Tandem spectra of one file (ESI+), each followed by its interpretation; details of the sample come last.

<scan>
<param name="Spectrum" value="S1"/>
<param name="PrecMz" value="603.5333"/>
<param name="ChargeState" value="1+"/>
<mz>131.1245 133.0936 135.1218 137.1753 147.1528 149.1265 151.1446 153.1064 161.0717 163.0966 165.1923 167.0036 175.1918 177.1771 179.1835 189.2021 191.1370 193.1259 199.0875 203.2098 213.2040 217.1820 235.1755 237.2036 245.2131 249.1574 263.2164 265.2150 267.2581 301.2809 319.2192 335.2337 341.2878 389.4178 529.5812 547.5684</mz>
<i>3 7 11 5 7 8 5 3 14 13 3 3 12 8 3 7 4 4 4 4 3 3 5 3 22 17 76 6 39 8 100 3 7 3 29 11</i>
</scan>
The ion is C39H71O4+. A better scan would help confirm this. Much of the strong signal is not assigned to this ion. Retention time: 1050 s.

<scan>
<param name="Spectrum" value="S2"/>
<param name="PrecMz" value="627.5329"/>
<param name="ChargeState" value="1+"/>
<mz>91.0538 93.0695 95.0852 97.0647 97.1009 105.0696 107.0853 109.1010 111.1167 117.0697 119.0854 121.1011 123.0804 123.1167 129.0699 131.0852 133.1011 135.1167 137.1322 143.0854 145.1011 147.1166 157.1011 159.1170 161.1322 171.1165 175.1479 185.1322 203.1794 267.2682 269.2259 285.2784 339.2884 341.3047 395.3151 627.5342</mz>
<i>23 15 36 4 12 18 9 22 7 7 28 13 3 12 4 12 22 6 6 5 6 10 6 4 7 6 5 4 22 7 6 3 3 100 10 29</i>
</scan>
Tentative composition C41H71O4+. Retention time: 1052 s.
Fragment ions: 91.0538 C7H7+; 93.0695 C7H9+; 95.0852 C7H11+; 97.0647 C6H9O+; 97.1009 C7H13+; 105.0696 C8H9+; 107.0853 C8H11+; 109.1010 C8H13+; 111.1167 C8H15+; 117.0697 C9H9+; 119.0854 C9H11+; 121.1011 C9H13+; 123.1167 C9H15+; 131.0852 C10H11+; 133.1011 C10H13+; 135.1167 C10H15+; 137.1322 C10H17+; 143.0854 C11H11+; 145.1011 C11H13+; 147.1166 C11H15+; 157.1011 C12H13+; 161.1322 C12H17+; 171.1165 C13H15+; 175.1479 C13H19+; 185.1322 C14H17+; 203.1794 C15H23+; 267.2682 C18H35O+; 269.2259 C20H29+; 341.3047 C21H41O3+; 395.3151 C24H43O4+; 627.5342 C41H71O4+ precursor

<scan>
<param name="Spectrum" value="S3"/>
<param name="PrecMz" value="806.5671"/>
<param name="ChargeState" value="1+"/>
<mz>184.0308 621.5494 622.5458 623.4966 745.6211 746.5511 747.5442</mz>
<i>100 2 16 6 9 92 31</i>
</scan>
Tentative composition C46H81NO8P+. A better scan would help confirm this. Retention time: 1060 s.

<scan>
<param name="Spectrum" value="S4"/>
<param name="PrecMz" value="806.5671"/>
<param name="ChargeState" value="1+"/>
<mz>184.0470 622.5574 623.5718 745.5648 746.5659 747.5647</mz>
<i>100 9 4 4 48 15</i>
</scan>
Tentative composition C46H81NO8P+. A better scan would help confirm this. Retention time: 1070 s.

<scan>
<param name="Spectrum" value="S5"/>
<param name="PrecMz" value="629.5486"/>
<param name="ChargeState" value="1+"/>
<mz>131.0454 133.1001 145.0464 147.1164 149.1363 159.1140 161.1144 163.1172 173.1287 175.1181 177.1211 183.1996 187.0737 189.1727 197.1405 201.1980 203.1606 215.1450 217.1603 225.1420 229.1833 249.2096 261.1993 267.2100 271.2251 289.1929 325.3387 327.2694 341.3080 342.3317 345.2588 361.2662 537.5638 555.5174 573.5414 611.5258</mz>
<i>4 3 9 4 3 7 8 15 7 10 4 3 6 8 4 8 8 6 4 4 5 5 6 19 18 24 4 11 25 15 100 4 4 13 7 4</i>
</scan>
Tentative composition C41H73O4+. Retention time: 1075 s.
Fragment ions: 147.1164 C11H15+; 267.2100 C20H27+; 271.2251 C16H31O3+; 345.2588 C26H33+

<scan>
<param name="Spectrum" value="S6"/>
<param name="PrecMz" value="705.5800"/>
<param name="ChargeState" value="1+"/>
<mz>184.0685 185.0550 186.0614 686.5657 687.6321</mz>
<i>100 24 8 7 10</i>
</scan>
Tentative composition C40H82O7P+. A better scan would help confirm this. Much of the strong signal is not assigned to this ion. Retention time: 1095 s.

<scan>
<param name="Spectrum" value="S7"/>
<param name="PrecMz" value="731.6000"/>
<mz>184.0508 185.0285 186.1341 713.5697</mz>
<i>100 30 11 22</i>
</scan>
The ion is C41H84N2O6P+. A better scan would help confirm this. Retention time: 1108 s.
Fragment ions: 184.0508 C12H8O2+•

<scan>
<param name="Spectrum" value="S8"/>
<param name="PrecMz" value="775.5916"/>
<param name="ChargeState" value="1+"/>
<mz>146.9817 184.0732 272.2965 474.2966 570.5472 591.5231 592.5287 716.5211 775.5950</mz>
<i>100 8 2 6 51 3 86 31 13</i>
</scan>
Tentative composition C42H84N2O8P+. A better scan would help confirm this. Retention time: 1158 s.
Fragment ions: 184.0732 C5H15NO4P+; 474.2966 C24H45NO6P+; 592.5287 C37H70NO4+; 716.5211 C39H75NO8P+ (C3H9N lost); 775.5950 C42H84N2O8P+ precursor

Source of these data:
Sample origin: Homo sapiens
MS platform: LTQ Velos ETD
Study design: Plasma lipidomics (LC-MS/MS) and metabolomics of patients with undiagnosed diseases and their family members, compared with a reference population of healthy individuals. Runs include blanks and NIST plasma and pooled QC samples across batches.
Run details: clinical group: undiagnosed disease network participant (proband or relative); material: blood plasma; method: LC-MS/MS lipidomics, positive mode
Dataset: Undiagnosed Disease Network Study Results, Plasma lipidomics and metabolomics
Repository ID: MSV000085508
